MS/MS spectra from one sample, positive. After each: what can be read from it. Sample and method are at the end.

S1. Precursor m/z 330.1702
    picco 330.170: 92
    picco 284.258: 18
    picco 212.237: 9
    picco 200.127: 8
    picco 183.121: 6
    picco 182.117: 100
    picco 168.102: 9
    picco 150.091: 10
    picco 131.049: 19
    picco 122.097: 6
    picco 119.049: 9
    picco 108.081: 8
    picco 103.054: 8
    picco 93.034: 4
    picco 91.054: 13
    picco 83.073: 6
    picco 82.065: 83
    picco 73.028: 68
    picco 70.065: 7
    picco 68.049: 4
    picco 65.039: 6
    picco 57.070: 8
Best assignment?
Tentatively Methylecgonine cinnamate, COC(=O)C1C(OC(=O)C=Cc2ccccc2)CC2CCC1N2C or a related isomer (C19H23NO4, [M+H]+). Eluted at 379 s.
Possible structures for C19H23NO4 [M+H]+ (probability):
- Methylecgonine cinnamate, COC(=O)C1C(OC(=O)C=Cc2ccccc2)CC2CCC1N2C: 0.29
- not listed: 0.71
Peak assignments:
- m/z 57.070 C4H9+
- m/z 65.039 C5H5+
- m/z 70.065 C4H8N+
- m/z 73.028 C3H5O2+
- m/z 82.065 C5H8N+
- m/z 91.054 C7H7+
- m/z 103.054 C8H7+
- m/z 108.081 C7H10N+
- m/z 119.049 C8H7O+
- m/z 122.097 C8H12N+
- m/z 131.049 C9H7O+
- m/z 150.091 C9H12NO+
- m/z 168.102 C9H14NO2+
- m/z 182.117 C10H16NO2+
- m/z 200.127 C10H18NO3+
- m/z 330.170 precursor

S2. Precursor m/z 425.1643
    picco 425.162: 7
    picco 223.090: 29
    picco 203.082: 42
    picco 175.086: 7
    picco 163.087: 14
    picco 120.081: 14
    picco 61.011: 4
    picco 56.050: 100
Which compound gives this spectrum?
Formula candidates: C22H25N4O3S+ 0.72. If right, neutral C22H24N4O3S, [M+H]+. Under C22H25N4O3S+: assigned ions: 223.090 C11H15N2OS+, 203.082 C11H11N2O2+, 175.086 C10H11N2O+, 163.087 C9H11N2O+, 120.081 C8H10N+, 61.011 C2H5S+, 56.050 C3H6N+. Eluted at 382 s.

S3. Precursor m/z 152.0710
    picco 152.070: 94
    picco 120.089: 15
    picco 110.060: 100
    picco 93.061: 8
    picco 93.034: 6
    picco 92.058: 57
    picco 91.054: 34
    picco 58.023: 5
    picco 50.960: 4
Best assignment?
C8H10NO2+; most likely C8H9NO2 as [M+H]+. No structure assigned. Eluted at 389 s.
Possible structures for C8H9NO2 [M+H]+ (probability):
- N-[(E)-2-(furan-3-yl)ethenyl]acetamide, CC(=O)NC=Cc1ccoc1: 0.11
- Acetaminophen, CC(=O)Nc1ccc(O)cc1: 0.04
- not listed: 0.85
Peak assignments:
- m/z 91.054 C7H7+ (CH3NO2 lost)
- m/z 93.034 C6H5O+ (C2H5NO lost)
- m/z 110.060 C6H8NO+ (C2H2O lost)
- m/z 152.070 precursor

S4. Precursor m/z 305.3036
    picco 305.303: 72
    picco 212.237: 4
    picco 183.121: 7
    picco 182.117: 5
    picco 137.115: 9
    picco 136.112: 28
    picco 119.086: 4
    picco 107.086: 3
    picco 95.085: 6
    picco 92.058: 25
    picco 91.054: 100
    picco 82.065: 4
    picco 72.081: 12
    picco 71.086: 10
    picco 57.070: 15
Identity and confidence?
C21H38N+; most likely C21H38N as [M]+. No structure assigned. The selected precursor is its M+1 isotope peak. Eluted at 390 s.

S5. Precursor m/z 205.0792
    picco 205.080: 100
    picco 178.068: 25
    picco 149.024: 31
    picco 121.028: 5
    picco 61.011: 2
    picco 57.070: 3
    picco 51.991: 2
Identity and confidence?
Mass differences fit HCN to 178.068. Eluted at 395 s.

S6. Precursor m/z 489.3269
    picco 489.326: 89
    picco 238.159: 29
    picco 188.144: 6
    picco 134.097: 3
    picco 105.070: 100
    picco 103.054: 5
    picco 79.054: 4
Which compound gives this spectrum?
Formula candidates: C35H41N2+ 0.75. Under C35H41N2+: assigned ions: 238.159 C17H20N+, 188.144 C13H18N+, 105.070 C8H9+, 103.054 C8H7+. Eluted at 396 s.

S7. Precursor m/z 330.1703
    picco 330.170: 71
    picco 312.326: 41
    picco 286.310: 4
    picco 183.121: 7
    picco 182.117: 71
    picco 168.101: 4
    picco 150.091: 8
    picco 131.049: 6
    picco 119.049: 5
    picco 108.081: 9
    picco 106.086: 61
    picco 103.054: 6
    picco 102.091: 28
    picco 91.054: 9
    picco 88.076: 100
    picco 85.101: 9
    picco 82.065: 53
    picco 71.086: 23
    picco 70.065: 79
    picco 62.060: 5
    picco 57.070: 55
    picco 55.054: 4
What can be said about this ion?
Tentatively Methylecgonine cinnamate, COC(=O)C1C(OC(=O)C=Cc2ccccc2)CC2CCC1N2C (C19H23NO4, [M+H]+). Eluted at 415 s.
Possible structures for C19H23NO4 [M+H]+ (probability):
- Methylecgonine cinnamate, COC(=O)C1C(OC(=O)C=Cc2ccccc2)CC2CCC1N2C: 0.57
- not listed: 0.43
Peak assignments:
- m/z 55.054 C4H7+
- m/z 57.070 C4H9+
- m/z 62.060 C2H8NO+
- m/z 70.065 C4H8N+
- m/z 71.086 C5H11+
- m/z 82.065 C5H8N+
- m/z 85.101 C6H13+
- m/z 88.076 C4H10NO+
- m/z 91.054 C7H7+
- m/z 102.091 C5H12NO+
- m/z 103.054 C8H7+
- m/z 106.086 C4H12NO2+
- m/z 108.081 C7H10N+
- m/z 119.049 C8H7O+
- m/z 131.049 C9H7O+
- m/z 150.091 C9H12NO+
- m/z 182.117 C10H16NO2+
- m/z 330.170 precursor

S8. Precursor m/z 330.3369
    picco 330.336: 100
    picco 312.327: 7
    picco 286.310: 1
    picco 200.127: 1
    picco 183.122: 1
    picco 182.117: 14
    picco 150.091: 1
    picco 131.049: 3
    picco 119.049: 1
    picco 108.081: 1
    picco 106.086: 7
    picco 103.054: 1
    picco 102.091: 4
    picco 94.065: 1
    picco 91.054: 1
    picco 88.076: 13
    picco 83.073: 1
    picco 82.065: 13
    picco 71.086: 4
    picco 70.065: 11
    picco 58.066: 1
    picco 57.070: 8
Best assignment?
The ion is C20H44NO2+. Eluted at 416 s.
Peak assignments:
- m/z 57.070 C4H9+
- m/z 71.086 C5H11+
- m/z 286.310 C18H40NO+ (C2H4O lost)
- m/z 312.327 C20H42NO+ (H2O lost)
- m/z 330.336 precursor

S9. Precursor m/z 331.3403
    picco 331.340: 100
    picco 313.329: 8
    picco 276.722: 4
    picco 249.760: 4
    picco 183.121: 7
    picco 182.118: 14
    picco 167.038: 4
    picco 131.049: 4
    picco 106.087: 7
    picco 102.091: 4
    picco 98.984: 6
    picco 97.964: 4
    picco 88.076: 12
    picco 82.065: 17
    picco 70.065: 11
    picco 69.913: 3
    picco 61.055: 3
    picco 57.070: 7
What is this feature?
The ion is C20H44NO2+. The selected precursor is its M+1 isotope peak. Eluted at 416 s.

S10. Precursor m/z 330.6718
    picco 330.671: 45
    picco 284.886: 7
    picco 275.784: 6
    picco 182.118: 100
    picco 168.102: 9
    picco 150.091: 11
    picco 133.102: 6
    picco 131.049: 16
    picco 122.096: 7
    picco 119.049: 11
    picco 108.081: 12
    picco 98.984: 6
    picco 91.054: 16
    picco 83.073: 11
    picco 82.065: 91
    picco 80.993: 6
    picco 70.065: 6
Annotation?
Fragments with one fitting formula: 122.096 C8H12N+, 108.081 C7H10N+, 91.054 C7H7+, 82.065 C5H8N+, 70.065 C4H8N+. Often a marker: 91.054 (benzyl or tropylium); isomers are possible. Eluted at 417 s.

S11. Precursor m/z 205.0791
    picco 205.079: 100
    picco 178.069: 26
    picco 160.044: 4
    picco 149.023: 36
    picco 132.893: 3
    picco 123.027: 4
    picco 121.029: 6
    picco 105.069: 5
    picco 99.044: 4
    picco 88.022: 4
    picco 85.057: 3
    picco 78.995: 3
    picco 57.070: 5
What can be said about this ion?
Mass differences fit HCN to 178.069. Fragments with one fitting formula: 105.069 C8H9+. Eluted at 418 s.

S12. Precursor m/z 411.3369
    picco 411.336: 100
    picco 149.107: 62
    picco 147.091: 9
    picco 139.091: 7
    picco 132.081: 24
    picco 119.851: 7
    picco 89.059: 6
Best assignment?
Formula candidates: C27H43N2O+ 0.74. If right, neutral C27H42N2O, [M+H]+. Under C27H43N2O+: fragments: 149.107 C9H13N2+, 147.091 C9H11N2+, 132.081 C9H10N+. Eluted at 476 s.

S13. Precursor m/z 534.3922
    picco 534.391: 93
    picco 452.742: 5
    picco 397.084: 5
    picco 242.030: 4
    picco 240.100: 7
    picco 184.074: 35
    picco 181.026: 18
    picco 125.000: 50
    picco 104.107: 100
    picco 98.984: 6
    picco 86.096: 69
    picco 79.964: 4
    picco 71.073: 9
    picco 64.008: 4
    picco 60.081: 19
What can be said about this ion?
A weak lead: LPC O-20:2, C28H56NO6P, [M+H]+. Eluted at 506 s.
Peak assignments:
- m/z 60.081 C3H10N+
- m/z 86.096 C5H12N+
- m/z 98.984 H4O4P+
- m/z 104.107 C5H14NO+
- m/z 125.000 C2H6O4P+
- m/z 181.026 C5H10O5P+
- m/z 184.074 C5H15NO4P+
- m/z 240.100 C8H19NO5P+
- m/z 534.391 precursor

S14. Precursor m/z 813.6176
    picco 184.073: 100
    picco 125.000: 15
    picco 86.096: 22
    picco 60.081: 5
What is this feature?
A weak lead: PC 38:3, C46H86NO8P, [M+H]+. The selected precursor is its M+1 isotope peak. Eluted at 520 s.

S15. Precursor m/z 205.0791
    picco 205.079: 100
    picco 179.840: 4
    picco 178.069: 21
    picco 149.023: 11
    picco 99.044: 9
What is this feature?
Tentative composition C11H13N2S+. This scan alone may not settle the call. Eluted at 528 s.

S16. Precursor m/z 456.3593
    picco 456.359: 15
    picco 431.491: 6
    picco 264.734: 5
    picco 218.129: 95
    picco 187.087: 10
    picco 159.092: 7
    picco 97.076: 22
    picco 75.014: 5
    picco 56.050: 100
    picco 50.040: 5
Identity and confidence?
Formula candidates: C28H46N3O2+ 0.70. If right, neutral C28H45N3O2, [M+H]+. Under C28H46N3O2+: fragments: 218.129 C12H16N3O+, 187.087 C11H11N2O+, 159.092 C10H11N2+, 97.076 C5H9N2+, 56.050 C3H6N+. Eluted at 530 s.

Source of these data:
Source: Homo sapiens
Instrument: Q Exactive
Treatment: after Trikafta
Clinical group: cystic fibrosis
Project: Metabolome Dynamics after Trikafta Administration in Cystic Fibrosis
Tags: Cystic fibrosis, TRIKAFTA
Accession: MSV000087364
